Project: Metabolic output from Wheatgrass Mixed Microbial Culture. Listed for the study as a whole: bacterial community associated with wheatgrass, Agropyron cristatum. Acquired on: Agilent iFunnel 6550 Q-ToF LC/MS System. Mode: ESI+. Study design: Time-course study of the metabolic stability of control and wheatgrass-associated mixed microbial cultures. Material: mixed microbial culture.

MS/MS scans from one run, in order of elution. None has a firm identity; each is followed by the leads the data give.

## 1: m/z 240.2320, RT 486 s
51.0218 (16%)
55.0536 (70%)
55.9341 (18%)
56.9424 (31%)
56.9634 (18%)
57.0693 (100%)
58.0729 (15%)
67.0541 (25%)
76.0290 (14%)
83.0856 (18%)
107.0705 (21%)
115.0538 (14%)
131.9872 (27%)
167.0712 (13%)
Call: Ion formula C15H30NO+; adduct and structure open.

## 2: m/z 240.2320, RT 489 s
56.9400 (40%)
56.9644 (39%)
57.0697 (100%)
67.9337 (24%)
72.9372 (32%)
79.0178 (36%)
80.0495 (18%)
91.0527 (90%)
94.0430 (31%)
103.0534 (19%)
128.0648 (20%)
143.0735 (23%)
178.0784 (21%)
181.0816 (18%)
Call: Ion formula probably C15H30NO+. Some main peaks are unassigned, so the spectrum may be mixed.

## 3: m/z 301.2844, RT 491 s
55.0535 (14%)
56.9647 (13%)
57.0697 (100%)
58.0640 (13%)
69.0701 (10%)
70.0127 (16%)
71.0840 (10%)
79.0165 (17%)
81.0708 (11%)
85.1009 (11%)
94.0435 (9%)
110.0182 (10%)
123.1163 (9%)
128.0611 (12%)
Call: Ion formula probably C17H37N2O2+.

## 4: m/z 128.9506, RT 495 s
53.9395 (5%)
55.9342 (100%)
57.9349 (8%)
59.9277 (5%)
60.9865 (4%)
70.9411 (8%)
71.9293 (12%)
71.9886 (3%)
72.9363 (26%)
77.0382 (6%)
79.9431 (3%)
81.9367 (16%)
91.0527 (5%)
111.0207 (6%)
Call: Reads as inorganic or metal-containing ion.

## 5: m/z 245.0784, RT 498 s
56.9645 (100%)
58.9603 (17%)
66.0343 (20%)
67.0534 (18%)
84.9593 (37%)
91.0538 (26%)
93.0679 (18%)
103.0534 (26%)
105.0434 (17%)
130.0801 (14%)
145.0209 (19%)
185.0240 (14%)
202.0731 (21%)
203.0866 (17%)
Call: Ion formula probably C12H14NaO4+. Some main peaks are unassigned, so the spectrum may be mixed.

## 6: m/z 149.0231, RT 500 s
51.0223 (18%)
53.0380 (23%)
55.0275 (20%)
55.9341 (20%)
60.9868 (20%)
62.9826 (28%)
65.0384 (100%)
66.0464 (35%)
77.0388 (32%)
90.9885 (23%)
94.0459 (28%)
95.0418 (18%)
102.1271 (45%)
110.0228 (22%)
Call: Ion formula C8H5O3+; adduct and structure open. Some main peaks are unassigned, so the spectrum may be mixed.

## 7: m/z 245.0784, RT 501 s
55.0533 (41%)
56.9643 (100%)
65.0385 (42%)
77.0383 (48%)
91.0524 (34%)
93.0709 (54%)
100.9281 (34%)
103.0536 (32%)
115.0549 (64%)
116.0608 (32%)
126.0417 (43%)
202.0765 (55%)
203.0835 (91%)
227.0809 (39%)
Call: Low-mass fragments fit 103.0536 C8H7+, 77.0383 C6H5+, 65.0385 C5H5+.

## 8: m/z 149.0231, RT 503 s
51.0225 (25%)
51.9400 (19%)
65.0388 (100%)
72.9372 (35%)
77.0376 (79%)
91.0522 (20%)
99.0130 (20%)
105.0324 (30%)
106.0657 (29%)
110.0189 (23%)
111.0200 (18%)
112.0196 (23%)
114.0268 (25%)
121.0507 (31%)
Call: Precursor loses CO2 to 105.0324. Ion formula C8H5O3+; adduct and structure open. Some main peaks are unassigned, so the spectrum may be mixed.

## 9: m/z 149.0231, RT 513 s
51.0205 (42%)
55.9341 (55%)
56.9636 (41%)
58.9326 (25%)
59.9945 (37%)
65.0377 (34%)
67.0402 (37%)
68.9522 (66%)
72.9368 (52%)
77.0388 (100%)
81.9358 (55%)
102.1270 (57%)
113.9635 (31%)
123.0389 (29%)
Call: Ion formula probably C8H5O3+. Some main peaks are unassigned, so the spectrum may be mixed.

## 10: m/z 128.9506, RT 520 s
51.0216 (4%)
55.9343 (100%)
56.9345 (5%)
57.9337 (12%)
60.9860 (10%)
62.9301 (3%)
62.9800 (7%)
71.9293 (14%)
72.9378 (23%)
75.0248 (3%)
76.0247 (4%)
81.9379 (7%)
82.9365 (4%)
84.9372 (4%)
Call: Reads as inorganic or metal-containing ion.

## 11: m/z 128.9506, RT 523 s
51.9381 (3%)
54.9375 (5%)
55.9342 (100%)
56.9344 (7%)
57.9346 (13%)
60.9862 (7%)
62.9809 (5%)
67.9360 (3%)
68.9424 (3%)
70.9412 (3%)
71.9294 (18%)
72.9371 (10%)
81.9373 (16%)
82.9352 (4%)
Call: Reads as inorganic or metal-containing ion.

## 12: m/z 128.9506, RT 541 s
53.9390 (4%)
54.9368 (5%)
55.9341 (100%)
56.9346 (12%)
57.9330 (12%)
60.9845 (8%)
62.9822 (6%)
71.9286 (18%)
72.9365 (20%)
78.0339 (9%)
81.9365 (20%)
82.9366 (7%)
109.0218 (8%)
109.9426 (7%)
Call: Reads as inorganic or metal-containing ion.

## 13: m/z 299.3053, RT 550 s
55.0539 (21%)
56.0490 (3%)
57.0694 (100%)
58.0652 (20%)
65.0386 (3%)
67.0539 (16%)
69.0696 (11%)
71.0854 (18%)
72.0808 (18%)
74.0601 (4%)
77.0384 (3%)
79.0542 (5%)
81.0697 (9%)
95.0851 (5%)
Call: C18H39N2O+; most likely C18H38N2O as [M+H]+. No structure assigned.

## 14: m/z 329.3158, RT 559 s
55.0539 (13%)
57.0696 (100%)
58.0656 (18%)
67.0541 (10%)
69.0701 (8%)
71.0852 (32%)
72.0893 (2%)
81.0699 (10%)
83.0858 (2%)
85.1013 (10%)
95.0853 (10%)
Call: Tentatively N,N-dimethyl-3-(tetradecanoylamino)propan-1-amine oxide, CCCCCCCCCCCCCC(=O)NCCC[N+](C)(C)[O-] or a related isomer (C19H40N2O2, [M+H]+). Class: Fatty Acyls.
Structure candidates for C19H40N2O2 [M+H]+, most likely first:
  N,N-dimethyl-3-(tetradecanoylamino)propan-1-amine oxide, CCCCCCCCCCCCCC(=O)NCCC[N+](C)(C)[O-], p=53%
  none of these, p=47%

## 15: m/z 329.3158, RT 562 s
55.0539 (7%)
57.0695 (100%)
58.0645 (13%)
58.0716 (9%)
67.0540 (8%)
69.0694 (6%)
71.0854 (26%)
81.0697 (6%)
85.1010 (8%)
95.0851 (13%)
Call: Tentatively N,N-dimethyl-3-(tetradecanoylamino)propan-1-amine oxide, CCCCCCCCCCCCCC(=O)NCCC[N+](C)(C)[O-] or a related isomer (C19H40N2O2, [M+H]+). Class: Fatty Acyls.
Structure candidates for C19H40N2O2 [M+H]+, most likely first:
  N,N-dimethyl-3-(tetradecanoylamino)propan-1-amine oxide, CCCCCCCCCCCCCC(=O)NCCC[N+](C)(C)[O-], p=53%
  none of these, p=47%

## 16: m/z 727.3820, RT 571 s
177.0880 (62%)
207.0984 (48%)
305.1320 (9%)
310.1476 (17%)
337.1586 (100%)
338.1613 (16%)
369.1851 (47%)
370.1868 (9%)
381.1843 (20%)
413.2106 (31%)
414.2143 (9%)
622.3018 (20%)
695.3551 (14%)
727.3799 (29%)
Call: Precursor loses CH4O to 695.3551. Ion formula probably C27H52N12NaO10+.
Structure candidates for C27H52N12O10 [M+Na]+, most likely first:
  COCN(COC)c1nc(N(COC)COC)nc(N(COC)CN(COC)c2nc(N(COC)COC)nc(N(COC)COC)n2)n1, p=46%
  none of these, p=54%

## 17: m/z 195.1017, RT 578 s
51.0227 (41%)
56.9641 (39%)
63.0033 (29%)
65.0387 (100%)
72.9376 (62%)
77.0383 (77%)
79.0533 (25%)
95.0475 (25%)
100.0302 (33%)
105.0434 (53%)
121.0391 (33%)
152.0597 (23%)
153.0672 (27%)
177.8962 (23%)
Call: Low-mass fragments fit 77.0383 C6H5+, 65.0387 C5H5+, 51.0227 C4H3+.

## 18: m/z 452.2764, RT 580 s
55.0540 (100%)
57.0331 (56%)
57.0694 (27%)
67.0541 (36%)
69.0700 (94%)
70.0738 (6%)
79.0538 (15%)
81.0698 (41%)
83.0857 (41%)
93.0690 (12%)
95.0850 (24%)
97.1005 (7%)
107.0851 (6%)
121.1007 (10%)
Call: Ion formula probably C21H43NO7P+. Class: Glycerophospholipids.

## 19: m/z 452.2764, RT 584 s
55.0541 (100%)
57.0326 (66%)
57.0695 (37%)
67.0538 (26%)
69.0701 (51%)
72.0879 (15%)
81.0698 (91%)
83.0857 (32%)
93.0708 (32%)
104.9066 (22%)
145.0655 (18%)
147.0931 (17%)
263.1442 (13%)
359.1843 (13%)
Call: Ion formula probably C21H43NO7P+. Class: Glycerophospholipids. This scan alone may not settle the call.

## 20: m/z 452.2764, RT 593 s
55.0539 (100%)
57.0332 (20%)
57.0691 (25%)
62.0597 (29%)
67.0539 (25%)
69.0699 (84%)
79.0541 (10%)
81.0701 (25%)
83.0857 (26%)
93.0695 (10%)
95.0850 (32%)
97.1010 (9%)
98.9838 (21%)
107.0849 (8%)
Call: C21H43NO7P+; most likely C21H42NO7P as [M+H]+. No structure assigned.

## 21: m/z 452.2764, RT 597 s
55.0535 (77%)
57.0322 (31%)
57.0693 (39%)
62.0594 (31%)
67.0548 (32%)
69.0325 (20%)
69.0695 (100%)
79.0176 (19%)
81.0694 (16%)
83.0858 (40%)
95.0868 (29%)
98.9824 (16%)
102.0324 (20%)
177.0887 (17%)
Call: Ion formula probably C21H43NO7P+. Class: Glycerophospholipids. This scan alone may not settle the call.

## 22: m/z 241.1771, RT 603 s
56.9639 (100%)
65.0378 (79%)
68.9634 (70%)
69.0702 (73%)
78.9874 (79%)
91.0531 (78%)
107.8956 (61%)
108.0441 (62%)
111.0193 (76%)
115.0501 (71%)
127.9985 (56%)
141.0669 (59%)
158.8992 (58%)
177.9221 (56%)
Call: No confident match or formula.

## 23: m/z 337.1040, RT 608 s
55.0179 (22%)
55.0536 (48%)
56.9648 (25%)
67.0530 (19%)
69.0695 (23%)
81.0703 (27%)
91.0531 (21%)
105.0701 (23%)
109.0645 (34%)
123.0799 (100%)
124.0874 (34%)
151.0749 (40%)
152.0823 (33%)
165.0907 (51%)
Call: Ion formula probably C18H18NaO5+. The call may need more than this one scan.

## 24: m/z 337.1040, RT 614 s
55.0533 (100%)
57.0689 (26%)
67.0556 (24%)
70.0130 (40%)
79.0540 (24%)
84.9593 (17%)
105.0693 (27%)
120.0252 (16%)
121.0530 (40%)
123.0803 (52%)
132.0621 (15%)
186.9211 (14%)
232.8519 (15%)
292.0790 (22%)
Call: Low-mass fragments fit 123.0803 C8H11O+, 105.0693 C8H9+, 79.0540 C6H7+.

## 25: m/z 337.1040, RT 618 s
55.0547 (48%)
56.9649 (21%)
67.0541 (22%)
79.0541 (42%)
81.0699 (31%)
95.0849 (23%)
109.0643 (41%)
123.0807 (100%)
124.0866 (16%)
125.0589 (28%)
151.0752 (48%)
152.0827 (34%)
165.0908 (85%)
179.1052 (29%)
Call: Ion formula probably C18H18NaO5+. The call may need more than this one scan.

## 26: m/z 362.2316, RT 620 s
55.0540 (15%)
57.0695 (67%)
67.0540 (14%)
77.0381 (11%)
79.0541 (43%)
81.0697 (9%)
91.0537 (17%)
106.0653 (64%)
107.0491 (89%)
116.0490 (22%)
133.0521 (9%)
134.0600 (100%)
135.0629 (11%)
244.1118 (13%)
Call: Ion formula probably C21H32NO4+. This scan alone may not settle the call.

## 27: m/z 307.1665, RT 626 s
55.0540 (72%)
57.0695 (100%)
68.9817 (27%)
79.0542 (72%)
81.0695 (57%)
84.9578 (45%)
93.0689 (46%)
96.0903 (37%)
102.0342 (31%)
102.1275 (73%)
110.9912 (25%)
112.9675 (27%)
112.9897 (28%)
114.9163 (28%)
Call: Low-mass fragments fit 102.1275 C6H16N+, 79.0542 C6H7+, 57.0695 C4H9+.

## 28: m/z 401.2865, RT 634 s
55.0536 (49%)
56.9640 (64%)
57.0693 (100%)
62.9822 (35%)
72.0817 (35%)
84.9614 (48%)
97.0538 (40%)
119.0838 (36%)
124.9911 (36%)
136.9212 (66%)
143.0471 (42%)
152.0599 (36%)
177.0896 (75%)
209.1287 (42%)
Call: Low-mass fragments fit 57.0693 C4H9+.

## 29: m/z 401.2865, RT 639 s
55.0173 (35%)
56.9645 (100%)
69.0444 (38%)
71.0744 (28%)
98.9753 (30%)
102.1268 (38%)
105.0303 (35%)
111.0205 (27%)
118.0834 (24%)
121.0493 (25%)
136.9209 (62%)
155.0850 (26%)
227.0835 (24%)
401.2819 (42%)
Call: Low-mass fragments fit 155.0850 C12H11+, 69.0444 C3H5N2+, 55.0173 C3H3O+.
